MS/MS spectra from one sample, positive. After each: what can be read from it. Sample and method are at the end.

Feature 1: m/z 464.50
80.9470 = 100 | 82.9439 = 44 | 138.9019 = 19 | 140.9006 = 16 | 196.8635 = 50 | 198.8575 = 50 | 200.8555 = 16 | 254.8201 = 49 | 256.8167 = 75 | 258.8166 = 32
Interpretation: Reads as inorganic or metal-containing ion. Estimated probability 0.80. Observed at 61 s.

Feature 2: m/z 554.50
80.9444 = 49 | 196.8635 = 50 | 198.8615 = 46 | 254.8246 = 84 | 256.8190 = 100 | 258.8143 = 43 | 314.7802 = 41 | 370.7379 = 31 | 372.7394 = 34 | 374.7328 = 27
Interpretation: Reads as inorganic or metal-containing ion. Estimated probability 0.65. Observed at 61 s.

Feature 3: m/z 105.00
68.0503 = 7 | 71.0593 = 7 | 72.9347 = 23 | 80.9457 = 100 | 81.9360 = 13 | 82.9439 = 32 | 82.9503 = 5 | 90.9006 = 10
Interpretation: Reads as inorganic or metal-containing ion. Estimated probability 0.80. Observed at 62 s.

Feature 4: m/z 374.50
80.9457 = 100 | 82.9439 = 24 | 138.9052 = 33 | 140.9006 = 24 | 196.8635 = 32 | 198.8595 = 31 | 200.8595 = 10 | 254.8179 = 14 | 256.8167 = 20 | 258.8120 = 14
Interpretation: Reads as inorganic or metal-containing ion. Estimated probability 0.80. Observed at 62 s.

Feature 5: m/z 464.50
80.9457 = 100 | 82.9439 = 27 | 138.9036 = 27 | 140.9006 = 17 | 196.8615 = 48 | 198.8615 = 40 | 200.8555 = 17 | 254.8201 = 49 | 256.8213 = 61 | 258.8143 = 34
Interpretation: Reads as inorganic or metal-containing ion. Estimated probability 0.80. Observed at 62 s.

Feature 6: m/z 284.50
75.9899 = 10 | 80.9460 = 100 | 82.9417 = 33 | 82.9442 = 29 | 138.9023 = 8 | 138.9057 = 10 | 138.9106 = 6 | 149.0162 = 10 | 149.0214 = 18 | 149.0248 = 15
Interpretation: Reads as inorganic or metal-containing ion. Estimated probability 0.80. Observed at 63 s.

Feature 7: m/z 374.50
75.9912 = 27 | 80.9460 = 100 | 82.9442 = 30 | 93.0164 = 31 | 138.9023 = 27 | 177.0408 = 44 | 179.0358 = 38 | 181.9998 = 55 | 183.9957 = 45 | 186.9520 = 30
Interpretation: Reads as inorganic or metal-containing ion. A better scan would help confirm this. Estimated probability 0.78. Observed at 63 s.

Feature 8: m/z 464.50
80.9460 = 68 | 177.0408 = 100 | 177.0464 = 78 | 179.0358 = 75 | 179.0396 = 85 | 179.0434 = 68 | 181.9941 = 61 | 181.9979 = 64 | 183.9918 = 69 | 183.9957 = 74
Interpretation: Reads as inorganic or metal-containing ion. A better scan would help confirm this. Estimated probability 0.78. Observed at 63 s.

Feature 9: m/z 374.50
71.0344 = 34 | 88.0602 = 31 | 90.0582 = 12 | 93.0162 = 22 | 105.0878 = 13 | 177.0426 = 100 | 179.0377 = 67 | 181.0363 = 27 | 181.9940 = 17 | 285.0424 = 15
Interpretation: Reads as inorganic or metal-containing ion. A better scan would help confirm this. Estimated probability 0.78. Observed at 64 s.

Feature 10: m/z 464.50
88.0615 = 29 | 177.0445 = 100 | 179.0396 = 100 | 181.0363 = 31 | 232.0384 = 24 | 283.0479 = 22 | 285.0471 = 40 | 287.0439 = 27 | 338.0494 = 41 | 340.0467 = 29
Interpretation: Reads as inorganic or metal-containing ion. A better scan would help confirm this. Estimated probability 0.78. Observed at 64 s.

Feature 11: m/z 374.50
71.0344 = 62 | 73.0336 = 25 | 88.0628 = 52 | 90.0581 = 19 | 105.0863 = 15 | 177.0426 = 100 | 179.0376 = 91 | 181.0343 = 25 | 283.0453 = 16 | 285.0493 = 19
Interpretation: Reads as inorganic or metal-containing ion. A better scan would help confirm this. Estimated probability 0.78. Observed at 65 s.

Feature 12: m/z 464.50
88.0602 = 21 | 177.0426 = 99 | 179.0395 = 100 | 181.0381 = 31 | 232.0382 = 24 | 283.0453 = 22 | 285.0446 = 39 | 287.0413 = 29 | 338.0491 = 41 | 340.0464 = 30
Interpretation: Reads as inorganic or metal-containing ion. A better scan would help confirm this. Estimated probability 0.78. Observed at 65 s.

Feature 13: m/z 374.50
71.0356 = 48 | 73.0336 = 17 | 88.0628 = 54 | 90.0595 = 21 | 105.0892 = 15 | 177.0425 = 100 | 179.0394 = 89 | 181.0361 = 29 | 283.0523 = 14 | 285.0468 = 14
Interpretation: Reads as inorganic or metal-containing ion. A better scan would help confirm this. Estimated probability 0.78. Observed at 65 s.

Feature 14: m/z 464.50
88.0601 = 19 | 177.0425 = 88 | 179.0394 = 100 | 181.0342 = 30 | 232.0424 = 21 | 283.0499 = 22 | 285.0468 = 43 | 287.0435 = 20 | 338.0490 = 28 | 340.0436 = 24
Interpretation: Reads as inorganic or metal-containing ion. A better scan would help confirm this. Estimated probability 0.78. Observed at 66 s.

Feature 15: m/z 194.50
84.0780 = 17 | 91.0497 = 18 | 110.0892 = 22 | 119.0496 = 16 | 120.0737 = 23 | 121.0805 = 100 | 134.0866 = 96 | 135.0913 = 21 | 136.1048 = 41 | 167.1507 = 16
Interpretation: Unassigned. Observed at 66 s.

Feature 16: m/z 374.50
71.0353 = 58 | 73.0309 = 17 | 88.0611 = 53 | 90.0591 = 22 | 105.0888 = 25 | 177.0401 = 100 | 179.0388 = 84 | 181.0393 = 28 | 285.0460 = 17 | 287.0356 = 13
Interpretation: Reads as inorganic or metal-containing ion. A better scan would help confirm this. Estimated probability 0.78. Observed at 66 s.

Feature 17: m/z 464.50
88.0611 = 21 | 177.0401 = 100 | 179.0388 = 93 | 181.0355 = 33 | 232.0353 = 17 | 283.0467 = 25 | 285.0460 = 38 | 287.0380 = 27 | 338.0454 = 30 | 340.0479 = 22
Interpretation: Reads as inorganic or metal-containing ion. A better scan would help confirm this. Estimated probability 0.78. Observed at 66 s.

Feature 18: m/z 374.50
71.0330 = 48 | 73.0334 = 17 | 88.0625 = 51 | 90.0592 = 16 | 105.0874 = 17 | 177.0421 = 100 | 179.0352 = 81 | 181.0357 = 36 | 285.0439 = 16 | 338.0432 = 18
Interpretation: Reads as inorganic or metal-containing ion. A better scan would help confirm this. Estimated probability 0.78. Observed at 67 s.

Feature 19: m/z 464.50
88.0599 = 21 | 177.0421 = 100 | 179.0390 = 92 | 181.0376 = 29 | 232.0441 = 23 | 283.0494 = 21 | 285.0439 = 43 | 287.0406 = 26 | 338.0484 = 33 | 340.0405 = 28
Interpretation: Reads as inorganic or metal-containing ion. A better scan would help confirm this. Estimated probability 0.78. Observed at 67 s.

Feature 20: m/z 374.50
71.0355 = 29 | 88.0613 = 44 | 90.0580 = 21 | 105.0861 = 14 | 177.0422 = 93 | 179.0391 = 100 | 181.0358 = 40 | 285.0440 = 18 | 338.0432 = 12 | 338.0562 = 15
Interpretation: Reads as inorganic or metal-containing ion. A better scan would help confirm this. Estimated probability 0.78. Observed at 68 s.

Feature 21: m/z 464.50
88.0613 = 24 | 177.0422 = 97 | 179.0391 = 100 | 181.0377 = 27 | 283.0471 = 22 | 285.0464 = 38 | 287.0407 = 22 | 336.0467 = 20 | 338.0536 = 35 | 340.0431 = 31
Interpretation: Reads as inorganic or metal-containing ion. A better scan would help confirm this. Estimated probability 0.78. Observed at 68 s.

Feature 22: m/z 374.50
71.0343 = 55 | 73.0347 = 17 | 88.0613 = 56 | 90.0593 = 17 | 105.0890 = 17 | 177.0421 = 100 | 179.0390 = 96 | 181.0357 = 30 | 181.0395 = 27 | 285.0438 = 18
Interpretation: Reads as inorganic or metal-containing ion. A better scan would help confirm this. Estimated probability 0.78. Observed at 69 s.

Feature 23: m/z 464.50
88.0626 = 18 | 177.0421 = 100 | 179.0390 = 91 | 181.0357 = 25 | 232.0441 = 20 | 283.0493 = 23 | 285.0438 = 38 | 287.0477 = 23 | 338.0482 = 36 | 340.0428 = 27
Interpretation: Reads as inorganic or metal-containing ion. A better scan would help confirm this. Estimated probability 0.78. Observed at 69 s.

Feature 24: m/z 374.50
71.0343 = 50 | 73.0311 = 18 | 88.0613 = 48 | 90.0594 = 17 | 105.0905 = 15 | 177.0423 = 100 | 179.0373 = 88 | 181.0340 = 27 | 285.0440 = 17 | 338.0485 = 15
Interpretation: Reads as inorganic or metal-containing ion. A better scan would help confirm this. Estimated probability 0.78. Observed at 70 s.

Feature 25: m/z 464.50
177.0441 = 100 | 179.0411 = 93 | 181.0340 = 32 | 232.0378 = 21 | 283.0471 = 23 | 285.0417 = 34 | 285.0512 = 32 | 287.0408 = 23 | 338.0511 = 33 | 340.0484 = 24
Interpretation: Reads as inorganic or metal-containing ion. A better scan would help confirm this. Estimated probability 0.78. Observed at 70 s.

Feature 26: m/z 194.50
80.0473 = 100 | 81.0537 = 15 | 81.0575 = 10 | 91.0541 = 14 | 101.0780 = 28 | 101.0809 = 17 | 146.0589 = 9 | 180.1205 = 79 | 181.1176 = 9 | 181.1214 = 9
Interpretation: No confident match or formula. Observed at 71 s.

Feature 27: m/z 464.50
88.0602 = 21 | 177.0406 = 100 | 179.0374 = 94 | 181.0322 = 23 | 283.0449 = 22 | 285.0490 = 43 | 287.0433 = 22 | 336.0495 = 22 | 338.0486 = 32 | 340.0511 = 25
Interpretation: Reads as inorganic or metal-containing ion. A better scan would help confirm this. Estimated probability 0.78. Observed at 71 s.

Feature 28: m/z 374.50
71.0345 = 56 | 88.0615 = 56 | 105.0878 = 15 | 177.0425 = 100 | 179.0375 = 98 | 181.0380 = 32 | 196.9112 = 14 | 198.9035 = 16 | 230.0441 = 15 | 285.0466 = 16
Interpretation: Reads as inorganic or metal-containing ion. A better scan would help confirm this. Estimated probability 0.78. Observed at 72 s.

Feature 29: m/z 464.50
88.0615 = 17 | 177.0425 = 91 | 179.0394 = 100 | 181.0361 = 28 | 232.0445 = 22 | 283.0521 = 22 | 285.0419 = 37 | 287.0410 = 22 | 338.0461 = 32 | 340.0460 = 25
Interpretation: Reads as inorganic or metal-containing ion. A better scan would help confirm this. Estimated probability 0.78. Observed at 72 s.

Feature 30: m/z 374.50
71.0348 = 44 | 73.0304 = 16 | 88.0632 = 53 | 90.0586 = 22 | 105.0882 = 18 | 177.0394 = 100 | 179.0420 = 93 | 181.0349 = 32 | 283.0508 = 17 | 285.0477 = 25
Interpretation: Not annotated. Observed at 73 s.

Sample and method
Organism listed for the study: Water
Run details: material: drinking water passive sampler extract; method: pre-defined method, reversed-phase LC-HRMS
Accession: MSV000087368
